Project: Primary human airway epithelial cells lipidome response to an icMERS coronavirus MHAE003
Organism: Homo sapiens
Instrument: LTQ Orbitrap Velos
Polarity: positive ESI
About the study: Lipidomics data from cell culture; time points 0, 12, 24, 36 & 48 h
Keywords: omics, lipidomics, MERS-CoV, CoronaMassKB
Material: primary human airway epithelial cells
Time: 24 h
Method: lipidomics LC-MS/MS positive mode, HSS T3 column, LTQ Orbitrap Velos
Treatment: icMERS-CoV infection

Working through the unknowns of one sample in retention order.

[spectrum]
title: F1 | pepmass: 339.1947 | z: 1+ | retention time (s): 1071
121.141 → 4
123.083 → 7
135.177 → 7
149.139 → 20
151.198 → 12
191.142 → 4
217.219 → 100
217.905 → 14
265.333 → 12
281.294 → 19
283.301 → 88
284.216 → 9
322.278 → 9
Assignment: The ion is C22H27O3+. This scan alone may not settle the call. Some main peaks are unassigned, so the spectrum may be mixed.

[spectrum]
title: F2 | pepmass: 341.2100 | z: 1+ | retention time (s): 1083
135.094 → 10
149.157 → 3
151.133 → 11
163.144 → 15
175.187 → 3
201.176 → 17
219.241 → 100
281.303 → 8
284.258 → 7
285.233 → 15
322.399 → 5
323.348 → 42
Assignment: The ion is C22H29O3+. This scan alone may not settle the call. Some main peaks are unassigned, so the spectrum may be mixed.

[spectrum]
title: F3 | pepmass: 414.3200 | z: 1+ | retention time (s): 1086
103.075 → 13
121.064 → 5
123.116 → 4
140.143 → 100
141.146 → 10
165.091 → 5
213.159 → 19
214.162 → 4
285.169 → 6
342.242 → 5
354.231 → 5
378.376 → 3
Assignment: Ion formula probably C23H44NO5+. This scan alone may not settle the call. (p = 0.89).
Peak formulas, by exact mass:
  103.075 = C5H11O2+
  121.064 = C8H9O+
  140.143 = C9H18N+
  165.091 = C10H13O2+
  285.169 = C15H25O5+

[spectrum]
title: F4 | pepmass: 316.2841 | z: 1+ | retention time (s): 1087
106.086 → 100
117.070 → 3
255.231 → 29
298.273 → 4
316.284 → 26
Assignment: [M+H]+ of C18H37NO3; probably N,N-bis(2-hydroxyethyl)tetradecanamide, CCCCCCCCCCCCCC(=O)N(CCO)CCO or a near isomer. Likely class: Fatty Acyls. (p = 0.73).
Candidates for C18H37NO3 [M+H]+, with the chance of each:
  N,N-bis(2-hydroxyethyl)tetradecanamide, CCCCCCCCCCCCCC(=O)N(CCO)CCO: 0.73
  none of these: 0.27
Peak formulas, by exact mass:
  106.086 = C4H12NO2+
  255.231 = C16H31O2+ (C2H7NO lost)
  298.273 = C18H36NO2+ (H2O lost)
  316.284 = precursor

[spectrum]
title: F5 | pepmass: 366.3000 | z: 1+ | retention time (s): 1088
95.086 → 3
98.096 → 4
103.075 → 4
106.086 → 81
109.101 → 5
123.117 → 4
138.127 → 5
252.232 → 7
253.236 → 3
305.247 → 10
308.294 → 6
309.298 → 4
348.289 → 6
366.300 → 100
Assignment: A weak lead: FA 18:3 amide of diethanolamine, C22H39NO3, [M+H]+. (p = 0.58).
Peak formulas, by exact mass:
  98.096 = C6H12N+
  103.075 = C5H11O2+
  106.086 = C4H12NO2+
  109.101 = C8H13+
  123.117 = C9H15+
  138.127 = C9H16N+
  252.232 = C16H30NO+
  305.247 = C20H33O2+ (C2H7NO lost)
  308.294 = C20H38NO+ (C2H2O2 lost)
  348.289 = C22H38NO2+ (H2O lost)
  366.300 = precursor

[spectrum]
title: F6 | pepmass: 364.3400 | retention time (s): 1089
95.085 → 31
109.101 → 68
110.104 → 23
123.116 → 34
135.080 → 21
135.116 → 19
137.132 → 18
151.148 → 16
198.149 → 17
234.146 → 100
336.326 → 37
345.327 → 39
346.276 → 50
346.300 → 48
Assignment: Ion formula probably C20H46NO4+. The call may need more than this one scan.

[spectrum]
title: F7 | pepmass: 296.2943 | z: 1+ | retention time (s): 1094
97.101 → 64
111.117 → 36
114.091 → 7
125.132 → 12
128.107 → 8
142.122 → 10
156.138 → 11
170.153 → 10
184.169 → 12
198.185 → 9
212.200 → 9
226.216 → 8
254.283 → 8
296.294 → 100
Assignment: Ion C19H38NO+, likely [M+H]+ of C19H37NO; structure open. (p = 0.95).
Peak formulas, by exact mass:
  97.101 = C7H13+
  111.117 = C8H15+
  114.091 = C6H12NO+
  125.132 = C9H17+
  128.107 = C7H14NO+
  142.122 = C8H16NO+
  156.138 = C9H18NO+
  170.153 = C10H20NO+
  184.169 = C11H22NO+
  198.185 = C12H24NO+ (C7H14 lost)
  212.200 = C13H26NO+ (C6H12 lost)
  226.216 = C14H28NO+ (C5H10 lost)
  254.283 = C17H36N+ (C2H2O lost)
  296.294 = precursor

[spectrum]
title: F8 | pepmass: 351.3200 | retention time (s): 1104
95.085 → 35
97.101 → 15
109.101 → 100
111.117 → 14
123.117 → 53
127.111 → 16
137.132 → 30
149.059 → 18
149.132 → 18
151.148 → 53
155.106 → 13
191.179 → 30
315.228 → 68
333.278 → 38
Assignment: Fragments with one fitting formula: 151.148 C11H19+, 149.132 C11H17+, 137.132 C10H17+, 123.117 C9H15+, 111.117 C8H15+, 109.101 C8H13+, 97.101 C7H13+, 95.085 C7H11+.

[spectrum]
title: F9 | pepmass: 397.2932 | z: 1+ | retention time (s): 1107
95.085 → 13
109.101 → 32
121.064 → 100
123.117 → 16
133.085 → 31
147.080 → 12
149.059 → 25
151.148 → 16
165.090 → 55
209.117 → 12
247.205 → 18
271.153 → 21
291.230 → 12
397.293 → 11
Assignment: Tentatively nonoxynol 4, CCCCCCCCCc1ccc(OCCOCCOCCOCCO)cc1 or a related isomer (C23H40O5, [M+H]+). (p = 0.51).
Candidates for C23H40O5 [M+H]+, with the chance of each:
  nonoxynol 4, CCCCCCCCCc1ccc(OCCOCCOCCOCCO)cc1: 0.08
  CCCCCCC(C)(C)c1ccc(OCCOCCOCCOCCO)cc1: 0.06
  none of these: 0.86
Peak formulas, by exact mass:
  95.085 = C7H11+
  109.101 = C8H13+
  121.064 = C8H9O+
  123.117 = C9H15+
  147.080 = C10H11O+
  149.059 = C9H9O2+
  151.148 = C11H19+
  165.090 = C10H13O2+
  209.117 = C12H17O3+
  247.205 = C17H27O+
  271.153 = C14H23O5+
  291.230 = C19H31O2+
  397.293 = precursor

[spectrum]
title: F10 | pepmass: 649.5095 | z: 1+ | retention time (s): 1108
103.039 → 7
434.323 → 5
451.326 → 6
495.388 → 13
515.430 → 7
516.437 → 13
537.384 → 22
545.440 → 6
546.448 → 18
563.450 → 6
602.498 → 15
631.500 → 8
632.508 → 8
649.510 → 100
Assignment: Precursor loses H2O to 631.500. Fragments with one fitting formula: 103.039 C4H7O3+.

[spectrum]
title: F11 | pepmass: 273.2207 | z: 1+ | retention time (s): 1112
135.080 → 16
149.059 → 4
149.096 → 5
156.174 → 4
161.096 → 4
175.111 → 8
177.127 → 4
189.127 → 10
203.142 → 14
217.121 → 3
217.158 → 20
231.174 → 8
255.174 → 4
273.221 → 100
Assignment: Ion C19H29O+, likely [M+H]+ of C19H28O; structure open. (p = 0.83).
Peak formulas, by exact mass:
  135.080 = C9H11O+
  149.096 = C10H13O+
  161.096 = C11H13O+
  175.111 = C12H15O+ (C7H14 lost)
  177.127 = C12H17O+ (C7H12 lost)
  189.127 = C13H17O+ (C6H12 lost)
  203.142 = C14H19O+ (C5H10 lost)
  217.158 = C15H21O+ (C4H8 lost)
  231.174 = C16H23O+ (C3H6 lost)
  273.221 = precursor

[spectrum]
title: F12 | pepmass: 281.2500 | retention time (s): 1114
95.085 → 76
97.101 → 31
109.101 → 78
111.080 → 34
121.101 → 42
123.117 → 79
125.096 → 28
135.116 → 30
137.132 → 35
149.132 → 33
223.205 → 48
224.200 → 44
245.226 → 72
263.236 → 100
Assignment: Not annotated.

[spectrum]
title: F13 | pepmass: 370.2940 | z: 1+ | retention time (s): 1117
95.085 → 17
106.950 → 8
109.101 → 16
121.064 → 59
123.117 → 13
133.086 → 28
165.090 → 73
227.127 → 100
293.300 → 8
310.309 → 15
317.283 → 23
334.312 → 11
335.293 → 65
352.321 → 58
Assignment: Fragments with one fitting formula: 123.117 C9H15+, 109.101 C8H13+, 95.085 C7H11+.

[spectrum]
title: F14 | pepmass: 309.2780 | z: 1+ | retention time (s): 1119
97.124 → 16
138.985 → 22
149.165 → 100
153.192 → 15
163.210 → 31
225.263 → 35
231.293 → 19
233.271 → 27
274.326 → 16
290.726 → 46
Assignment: The ion is C20H37O2+. This scan alone may not settle the call. Some main peaks are unassigned, so the spectrum may be mixed.

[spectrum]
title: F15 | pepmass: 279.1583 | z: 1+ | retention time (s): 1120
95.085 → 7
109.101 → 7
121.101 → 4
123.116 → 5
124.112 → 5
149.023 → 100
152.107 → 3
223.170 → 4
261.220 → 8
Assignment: Ion C16H23O4+, likely [M+H]+ of C16H22O4; structure open. Likely class: Benzene and substituted derivatives. (p = 0.94).
Candidates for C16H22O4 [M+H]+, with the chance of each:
  Dibutyl phthalate, CCCCOC(=O)c1ccccc1C(=O)OCCCC: 0.30
  Diisobutyl phthalate, CC(C)COC(=O)c1ccccc1C(=O)OCC(C)C: 0.07
  MEHP, CCCCC(CC)COC(=O)c1ccccc1C(=O)O: 0.05
  none of these: 0.58
Peak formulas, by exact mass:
  95.085 = C7H11+
  109.101 = C8H13+
  123.116 = C9H15+
  149.023 = C8H5O3+
  223.170 = C14H23O2+ (C2O2 lost)
